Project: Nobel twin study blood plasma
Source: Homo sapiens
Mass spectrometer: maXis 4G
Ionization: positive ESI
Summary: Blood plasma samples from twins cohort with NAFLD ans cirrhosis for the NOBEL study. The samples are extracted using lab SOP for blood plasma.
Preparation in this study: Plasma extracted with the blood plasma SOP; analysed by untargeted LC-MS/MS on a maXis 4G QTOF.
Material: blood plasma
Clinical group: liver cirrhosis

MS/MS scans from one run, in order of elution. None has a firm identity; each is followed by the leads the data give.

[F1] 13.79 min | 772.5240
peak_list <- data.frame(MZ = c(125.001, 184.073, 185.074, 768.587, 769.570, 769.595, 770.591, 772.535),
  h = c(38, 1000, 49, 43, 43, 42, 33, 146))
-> Best ion formula, uncertain: C43H76NNaO7P+. This scan alone may not settle the call. Confidence 0.75.

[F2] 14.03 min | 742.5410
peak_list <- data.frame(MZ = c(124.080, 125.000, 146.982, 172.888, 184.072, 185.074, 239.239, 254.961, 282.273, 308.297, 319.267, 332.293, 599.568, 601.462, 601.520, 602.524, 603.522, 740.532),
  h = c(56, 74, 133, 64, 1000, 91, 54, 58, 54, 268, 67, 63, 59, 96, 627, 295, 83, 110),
  annotation = c(NA, "C2H6O4P+", NA, NA, "C5H15NO4P+", NA, NA, NA, NA, NA, NA, "C22H38NO+", NA, NA, NA, NA, NA, NA))
-> The ion is C41H77NO8P+. This scan alone may not settle the call. Confidence 0.92.

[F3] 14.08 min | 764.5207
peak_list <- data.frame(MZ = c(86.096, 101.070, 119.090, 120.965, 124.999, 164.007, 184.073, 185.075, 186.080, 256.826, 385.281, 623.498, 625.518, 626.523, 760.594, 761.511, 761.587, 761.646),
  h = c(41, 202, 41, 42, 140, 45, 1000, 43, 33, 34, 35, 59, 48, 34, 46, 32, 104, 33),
  annotation = c("C5H12N+", NA, NA, NA, "C2H6O4P+", NA, "C5H15NO4P+", NA, NA, NA, NA, NA, "C41H69O4+ (loss of C2H6NO4P)", NA, NA, NA, NA, NA))
-> Best ion formula, uncertain: C43H75NO8P+. Confidence 0.90.

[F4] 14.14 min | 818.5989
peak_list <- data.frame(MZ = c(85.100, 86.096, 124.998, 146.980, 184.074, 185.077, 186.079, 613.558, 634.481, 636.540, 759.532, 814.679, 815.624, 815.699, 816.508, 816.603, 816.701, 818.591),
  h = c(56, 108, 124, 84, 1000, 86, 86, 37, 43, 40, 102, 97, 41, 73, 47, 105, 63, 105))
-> A weak lead: PC O-40:8, C48H82NO7P, [M+H]+. The selected precursor is its M+2 isotope peak. Confidence 0.52.

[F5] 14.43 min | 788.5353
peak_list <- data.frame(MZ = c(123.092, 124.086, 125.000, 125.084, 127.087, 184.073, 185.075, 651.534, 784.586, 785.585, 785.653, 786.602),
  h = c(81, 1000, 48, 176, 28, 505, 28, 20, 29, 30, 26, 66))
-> By mass alone: 124.086 C6H10N3+, 123.092 C7H11N2+. No formula scored well. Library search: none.

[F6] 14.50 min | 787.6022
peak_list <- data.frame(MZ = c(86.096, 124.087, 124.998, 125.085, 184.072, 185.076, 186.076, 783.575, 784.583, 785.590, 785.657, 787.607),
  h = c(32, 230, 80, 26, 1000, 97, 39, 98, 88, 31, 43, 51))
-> The ion is C44H85NO8P+. The selected precursor is its M+1 isotope peak. Confidence 0.96.

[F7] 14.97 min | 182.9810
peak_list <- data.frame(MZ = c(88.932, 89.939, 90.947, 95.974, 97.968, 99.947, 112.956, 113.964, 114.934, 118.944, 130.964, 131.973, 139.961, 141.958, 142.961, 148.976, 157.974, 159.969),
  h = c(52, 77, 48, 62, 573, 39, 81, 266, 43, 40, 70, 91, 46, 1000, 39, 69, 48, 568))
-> Reads as inorganic or metal-containing ion. Confidence 0.80.

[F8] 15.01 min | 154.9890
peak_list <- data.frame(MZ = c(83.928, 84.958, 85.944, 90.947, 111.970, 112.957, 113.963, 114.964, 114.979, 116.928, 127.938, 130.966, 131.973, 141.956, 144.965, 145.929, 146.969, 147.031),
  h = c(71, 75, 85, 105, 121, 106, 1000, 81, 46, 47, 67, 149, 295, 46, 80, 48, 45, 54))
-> Reads as inorganic or metal-containing ion. Confidence 0.65.
